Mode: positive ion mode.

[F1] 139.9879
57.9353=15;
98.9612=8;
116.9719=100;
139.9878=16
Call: Reads as nickel adduct ion (NiC4H6N2+). RT = 700 s

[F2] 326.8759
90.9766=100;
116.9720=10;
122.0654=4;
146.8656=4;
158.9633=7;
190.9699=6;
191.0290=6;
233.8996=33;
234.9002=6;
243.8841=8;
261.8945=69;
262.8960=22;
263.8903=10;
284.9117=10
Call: Reads as inorganic or metal-containing ion. RT = 699 s

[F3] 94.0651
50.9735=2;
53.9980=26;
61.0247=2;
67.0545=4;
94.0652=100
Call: Tentative composition C6H8N+. RT = 703 s

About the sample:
Source given for the study: food fermentation metagenome
Acquired on: Q Exactive
Study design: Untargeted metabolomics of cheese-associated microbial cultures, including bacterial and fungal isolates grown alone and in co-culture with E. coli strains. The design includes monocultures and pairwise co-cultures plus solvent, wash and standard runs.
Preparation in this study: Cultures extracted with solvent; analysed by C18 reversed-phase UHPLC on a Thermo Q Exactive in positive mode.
Method: C18 RP-UHPLC positive, Q Exactive
Study: cheese cultures - Jan 2018
MassIVE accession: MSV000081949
